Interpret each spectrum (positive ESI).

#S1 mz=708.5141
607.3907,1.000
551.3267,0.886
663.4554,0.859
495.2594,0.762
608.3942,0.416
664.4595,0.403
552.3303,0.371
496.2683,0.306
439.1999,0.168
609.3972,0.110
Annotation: Neutral losses: C2H7N to 663.4554. Candidate ion formulas, none certain: C37H76NO7P2+ (79% of fragment height). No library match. Retention time: 8.2 min.

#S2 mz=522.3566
184.0434,1.000
195.0589,0.283
522.3632,0.187
519.2584,0.146
104.0638,0.110
462.2121,0.104
520.3509,0.078
194.0929,0.073 <C7H17NO3P+>
258.0935,0.068
520.2613,0.063
Annotation: Best ion formula, uncertain: C26H53NO7P+. Retention time: 5.2 min.

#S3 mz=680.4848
551.3249,1.000 <C34H48O4P+>
495.2624,0.857 <C30H40O4P+>
607.3910,0.820 <C38H56O4P+ loss of C4H11N>
663.4600,0.435
608.3934,0.283
496.2614,0.260 <C29H39NO4P+>
552.3283,0.230
519.2567,0.176
664.4622,0.115
440.2019,0.104
Annotation: Best ion formula, uncertain: C42H67NO4P+. Likely class: Organic phosphoric acids and derivatives. Retention time: 8.1 min.

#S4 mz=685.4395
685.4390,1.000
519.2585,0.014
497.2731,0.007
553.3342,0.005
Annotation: Best ion formula, uncertain: C42H63NaO4P+. This ion alone may not settle the call. Retention time: 8.1 min.

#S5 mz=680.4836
551.3262,1.000 <C34H48O4P+>
607.3909,0.893 <C38H56O4P+ loss of C4H11N>
495.2611,0.846
663.4561,0.511 <C42H64O4P+ loss of NH3>
552.3315,0.385
608.3934,0.342
496.2651,0.268
664.4594,0.197
439.1960,0.146
553.3328,0.096
Annotation: Tentatively Tris(2,4-di-tert-butylphenyl)phosphate, CC(C)(C)c1ccc(OP(=O)(Oc2ccc(C(C)(C)C)cc2C(C)(C)C)Oc2ccc(C(C)(C)C)cc2C(C)(C)C)c(C(C)(C)C)c1 (C42H63O4P, [M+NH4]+). Retention time: 8.2 min.
Possible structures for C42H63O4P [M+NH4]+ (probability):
Tris(2,4-di-tert-butylphenyl)phosphate, CC(C)(C)c1ccc(OP(=O)(Oc2ccc(C(C)(C)C)cc2C(C)(C)C)Oc2ccc(C(C)(C)C)cc2C(C)(C)C)c(C(C)(C)C)c1 69%
not listed 31%

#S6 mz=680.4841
551.3284,1.000 <C34H48O4P+>
607.3918,0.917 <C38H56O4P+ loss of C4H11N>
495.2619,0.832
663.4573,0.502 <C42H64O4P+ loss of NH3>
608.3945,0.388
664.4578,0.313 <C42H65O4P+•>
552.3314,0.310
496.2650,0.257
439.2021,0.129 <C26H32O4P+>
553.3299,0.104 <C33H48NO4P+•>
Annotation: [M+NH4]+ of C42H63O4P; probably Tris(2,4-di-tert-butylphenyl)phosphate, CC(C)(C)c1ccc(OP(=O)(Oc2ccc(C(C)(C)C)cc2C(C)(C)C)Oc2ccc(C(C)(C)C)cc2C(C)(C)C)c(C(C)(C)C)c1 or a near isomer. Retention time: 8.9 min.
Possible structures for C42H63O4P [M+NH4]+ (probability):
Tris(2,4-di-tert-butylphenyl)phosphate, CC(C)(C)c1ccc(OP(=O)(Oc2ccc(C(C)(C)C)cc2C(C)(C)C)Oc2ccc(C(C)(C)C)cc2C(C)(C)C)c(C(C)(C)C)c1 40%
not listed 60%

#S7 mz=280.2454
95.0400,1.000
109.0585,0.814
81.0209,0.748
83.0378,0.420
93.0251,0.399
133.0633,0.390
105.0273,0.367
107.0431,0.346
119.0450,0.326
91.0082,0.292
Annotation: No formula scored well. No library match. Retention time: 4.9 min.

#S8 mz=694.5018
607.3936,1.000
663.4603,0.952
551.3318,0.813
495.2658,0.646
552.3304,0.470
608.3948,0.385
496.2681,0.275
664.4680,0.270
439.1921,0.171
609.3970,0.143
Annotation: Neutral losses: CH5N to 663.4603. Candidate ion formulas, none certain: C36H73NO9P+ (73% of fragment height). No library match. Retention time: 8.9 min.

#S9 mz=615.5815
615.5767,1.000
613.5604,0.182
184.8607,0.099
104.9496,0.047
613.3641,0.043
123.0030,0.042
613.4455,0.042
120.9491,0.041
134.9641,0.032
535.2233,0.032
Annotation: Likely inorganic or metal-containing ion. This scan alone may not settle the call. Retention time: 7.7 min.

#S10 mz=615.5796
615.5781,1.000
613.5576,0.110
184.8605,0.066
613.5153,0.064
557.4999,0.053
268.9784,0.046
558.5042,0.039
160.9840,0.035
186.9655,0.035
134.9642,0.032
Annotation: Likely inorganic or metal-containing ion. This scan alone may not settle the call. Retention time: 7.4 min.

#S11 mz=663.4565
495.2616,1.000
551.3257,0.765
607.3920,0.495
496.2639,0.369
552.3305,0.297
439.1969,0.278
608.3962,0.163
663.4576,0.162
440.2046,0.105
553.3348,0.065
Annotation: Best ion formula, uncertain: C42H64O4P+. This ion alone may not settle the call. Retention time: 8.4 min.

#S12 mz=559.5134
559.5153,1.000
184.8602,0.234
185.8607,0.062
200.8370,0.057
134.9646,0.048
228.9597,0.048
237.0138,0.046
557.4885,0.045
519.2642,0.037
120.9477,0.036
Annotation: Likely inorganic or metal-containing ion. This scan alone may not settle the call. Retention time: 7.2 min.

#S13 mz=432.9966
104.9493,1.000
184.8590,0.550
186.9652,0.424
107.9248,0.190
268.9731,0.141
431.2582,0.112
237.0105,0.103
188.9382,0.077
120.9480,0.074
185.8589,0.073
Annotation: Likely inorganic or metal-containing ion. Retention time: 9.2 min.

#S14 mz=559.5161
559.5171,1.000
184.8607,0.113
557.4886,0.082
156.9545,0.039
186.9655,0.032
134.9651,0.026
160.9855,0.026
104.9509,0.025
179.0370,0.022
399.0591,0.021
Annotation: Likely inorganic or metal-containing ion. This scan alone may not settle the call. Retention time: 7.6 min.

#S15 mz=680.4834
607.3938,1.000 <C38H56O4P+ loss of C4H11N>
551.3266,0.979 <C34H48O4P+>
495.2616,0.925
663.4546,0.466 <C42H64O4P+ loss of NH3>
608.3953,0.379
552.3305,0.375
664.4576,0.271 <C42H65O4P+•>
496.2658,0.211
439.1948,0.144
440.1944,0.067
Annotation: [M+NH4]+ of C42H63O4P; probably Tris(2,4-di-tert-butylphenyl)phosphate, CC(C)(C)c1ccc(OP(=O)(Oc2ccc(C(C)(C)C)cc2C(C)(C)C)Oc2ccc(C(C)(C)C)cc2C(C)(C)C)c(C(C)(C)C)c1 or a near isomer. Retention time: 8.2 min.
Possible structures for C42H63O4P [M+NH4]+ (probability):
Tris(2,4-di-tert-butylphenyl)phosphate, CC(C)(C)c1ccc(OP(=O)(Oc2ccc(C(C)(C)C)cc2C(C)(C)C)Oc2ccc(C(C)(C)C)cc2C(C)(C)C)c(C(C)(C)C)c1 50%
not listed 50%

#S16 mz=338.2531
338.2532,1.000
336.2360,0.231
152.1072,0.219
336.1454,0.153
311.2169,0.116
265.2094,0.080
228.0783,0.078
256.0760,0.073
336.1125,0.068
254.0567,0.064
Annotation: Best ion formula, uncertain: C20H36NOS+. Retention time: 4.4 min.

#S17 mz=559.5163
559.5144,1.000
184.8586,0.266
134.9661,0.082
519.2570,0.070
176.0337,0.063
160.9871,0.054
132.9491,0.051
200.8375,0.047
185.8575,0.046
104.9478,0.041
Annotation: Likely inorganic or metal-containing ion. This scan alone may not settle the call. Retention time: 7.1 min.

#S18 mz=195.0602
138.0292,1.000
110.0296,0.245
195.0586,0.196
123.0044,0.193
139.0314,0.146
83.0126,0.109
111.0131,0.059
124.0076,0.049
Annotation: Low-mass fragments fit 138.0292 C5H4N3O2+. No formula scored well. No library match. Retention time: 8.4 min.

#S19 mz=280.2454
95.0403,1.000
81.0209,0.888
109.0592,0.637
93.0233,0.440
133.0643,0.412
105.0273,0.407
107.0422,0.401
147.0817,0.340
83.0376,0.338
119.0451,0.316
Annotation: No formula scored well. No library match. Retention time: 4.9 min.

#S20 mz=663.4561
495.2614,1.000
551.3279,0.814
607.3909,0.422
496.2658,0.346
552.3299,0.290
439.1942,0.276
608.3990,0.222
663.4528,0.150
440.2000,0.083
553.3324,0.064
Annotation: Best ion formula, uncertain: C42H64O4P+. This ion alone may not settle the call. Retention time: 8.2 min.

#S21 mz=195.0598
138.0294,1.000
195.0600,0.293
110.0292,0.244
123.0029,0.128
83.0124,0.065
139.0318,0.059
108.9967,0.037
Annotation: No formula scored well. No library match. Retention time: 5.3 min.

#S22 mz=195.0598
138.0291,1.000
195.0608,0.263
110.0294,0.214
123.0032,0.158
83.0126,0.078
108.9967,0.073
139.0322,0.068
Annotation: Low-mass fragments fit 138.0291 C5H4N3O2+. No formula scored well. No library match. Retention time: 7.8 min.

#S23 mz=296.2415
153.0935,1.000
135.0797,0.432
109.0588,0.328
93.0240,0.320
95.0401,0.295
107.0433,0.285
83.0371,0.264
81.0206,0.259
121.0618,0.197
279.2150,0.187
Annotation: Neutral losses: NH3 to 279.2150. No formula scored well. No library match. Retention time: 5.0 min.

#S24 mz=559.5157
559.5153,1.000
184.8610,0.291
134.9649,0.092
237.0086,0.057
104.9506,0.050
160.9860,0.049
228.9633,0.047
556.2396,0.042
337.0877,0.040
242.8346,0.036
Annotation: Likely inorganic or metal-containing ion. This scan alone may not settle the call. Retention time: 7.2 min.

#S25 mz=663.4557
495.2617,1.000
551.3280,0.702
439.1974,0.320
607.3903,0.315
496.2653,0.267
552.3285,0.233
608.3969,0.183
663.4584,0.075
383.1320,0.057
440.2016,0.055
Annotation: Best ion formula, uncertain: C42H64O4P+. This ion alone may not settle the call. Retention time: 8.3 min.

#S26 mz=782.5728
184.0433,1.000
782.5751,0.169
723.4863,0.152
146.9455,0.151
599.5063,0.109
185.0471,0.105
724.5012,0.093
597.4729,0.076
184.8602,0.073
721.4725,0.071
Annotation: A weak lead: PC 36:4, C44H80NO8P, [M+H]+. Retention time: 6.5 min.

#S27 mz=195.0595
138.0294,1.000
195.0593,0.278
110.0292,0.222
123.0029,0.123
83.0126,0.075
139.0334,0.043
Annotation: No formula scored well. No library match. Retention time: 9.3 min.

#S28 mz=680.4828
551.3260,1.000 <C34H48O4P+>
607.3904,0.808 <C38H56O4P+ loss of C4H11N>
495.2618,0.784
552.3258,0.451 <C33H47NO4P+>
663.4536,0.390 <C42H64O4P+ loss of NH3>
608.3925,0.303
664.4564,0.290
519.2600,0.208
496.2666,0.200
439.1987,0.185
Annotation: Best ion formula, uncertain: C42H67NO4P+. Retention time: 7.8 min.

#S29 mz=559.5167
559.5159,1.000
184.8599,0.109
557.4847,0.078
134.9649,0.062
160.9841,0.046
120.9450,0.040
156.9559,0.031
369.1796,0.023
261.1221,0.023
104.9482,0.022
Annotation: Likely inorganic or metal-containing ion. This scan alone may not settle the call. Retention time: 7.5 min.

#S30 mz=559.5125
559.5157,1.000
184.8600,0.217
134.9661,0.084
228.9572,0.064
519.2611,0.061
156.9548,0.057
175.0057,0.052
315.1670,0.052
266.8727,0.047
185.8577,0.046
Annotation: Likely inorganic or metal-containing ion. This scan alone may not settle the call. Retention time: 7.1 min.

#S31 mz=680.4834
551.3264,1.000 <C34H48O4P+>
607.3917,0.939 <C38H56O4P+ loss of C4H11N>
495.2615,0.890
663.4556,0.524 <C42H64O4P+ loss of NH3>
608.3937,0.398
552.3297,0.372
496.2655,0.294
664.4572,0.283 <C42H65O4P+•>
439.1965,0.178
553.3325,0.078
Annotation: [M+NH4]+ of C42H63O4P; probably Tris(2,4-di-tert-butylphenyl)phosphate, CC(C)(C)c1ccc(OP(=O)(Oc2ccc(C(C)(C)C)cc2C(C)(C)C)Oc2ccc(C(C)(C)C)cc2C(C)(C)C)c(C(C)(C)C)c1 or a near isomer. Retention time: 8.2 min.
Possible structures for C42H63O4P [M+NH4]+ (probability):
Tris(2,4-di-tert-butylphenyl)phosphate, CC(C)(C)c1ccc(OP(=O)(Oc2ccc(C(C)(C)C)cc2C(C)(C)C)Oc2ccc(C(C)(C)C)cc2C(C)(C)C)c(C(C)(C)C)c1 50%
not listed 50%

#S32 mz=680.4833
551.3267,1.000 <C34H48O4P+>
495.2617,0.955
607.3917,0.866 <C38H56O4P+ loss of C4H11N>
663.4565,0.505 <C42H64O4P+ loss of NH3>
608.3945,0.346
552.3309,0.304
496.2646,0.294
664.4583,0.235
439.1968,0.186
553.3325,0.076
Annotation: Tentatively Tris(2,4-di-tert-butylphenyl)phosphate, CC(C)(C)c1ccc(OP(=O)(Oc2ccc(C(C)(C)C)cc2C(C)(C)C)Oc2ccc(C(C)(C)C)cc2C(C)(C)C)c(C(C)(C)C)c1 (C42H63O4P, [M+NH4]+). Retention time: 8.3 min.
Possible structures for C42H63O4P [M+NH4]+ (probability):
Tris(2,4-di-tert-butylphenyl)phosphate, CC(C)(C)c1ccc(OP(=O)(Oc2ccc(C(C)(C)C)cc2C(C)(C)C)Oc2ccc(C(C)(C)C)cc2C(C)(C)C)c(C(C)(C)C)c1 68%
tris(3,5-ditert-butylphenyl) phosphate, CC(C)(C)c1cc(OP(=O)(Oc2cc(C(C)(C)C)cc(C(C)(C)C)c2)Oc2cc(C(C)(C)C)cc(C(C)(C)C)c2)cc(C(C)(C)C)c1 4%
not listed 28%

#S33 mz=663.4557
495.2624,1.000 <C30H40O4P+>
551.3279,0.706 <C34H48O4P+>
607.3915,0.363 <C38H56O4P+ loss of C4H8>
496.2643,0.319
439.1961,0.289
552.3318,0.256
608.3918,0.151
663.4589,0.105 <precursor>
383.1320,0.087
497.2738,0.062
Annotation: Likely Tris(2,4-di-tert-butylphenyl)phosphate, CC(C)(C)c1ccc(OP(=O)(Oc2ccc(C(C)(C)C)cc2C(C)(C)C)Oc2ccc(C(C)(C)C)cc2C(C)(C)C)c(C(C)(C)C)c1 (C42H63O4P, [M+H]+). Likely class: Organic phosphoric acids and derivatives. Retention time: 8.3 min.
Possible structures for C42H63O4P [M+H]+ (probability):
Tris(2,4-di-tert-butylphenyl)phosphate, CC(C)(C)c1ccc(OP(=O)(Oc2ccc(C(C)(C)C)cc2C(C)(C)C)Oc2ccc(C(C)(C)C)cc2C(C)(C)C)c(C(C)(C)C)c1 84%
not listed 16%

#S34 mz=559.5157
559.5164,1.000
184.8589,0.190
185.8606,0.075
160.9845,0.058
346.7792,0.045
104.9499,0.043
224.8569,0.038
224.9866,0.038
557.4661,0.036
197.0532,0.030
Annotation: Likely inorganic or metal-containing ion. This scan alone may not settle the call. Retention time: 7.1 min.

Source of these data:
Organism or sample type: Pseudomonas fluorescens
Acquired on: impact HD
Study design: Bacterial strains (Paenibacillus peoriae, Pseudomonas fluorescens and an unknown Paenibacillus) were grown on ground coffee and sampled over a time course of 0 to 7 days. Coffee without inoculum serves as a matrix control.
Material: ground coffee culture extract
Time: day 0
Extract: 50% methanol in water
Project: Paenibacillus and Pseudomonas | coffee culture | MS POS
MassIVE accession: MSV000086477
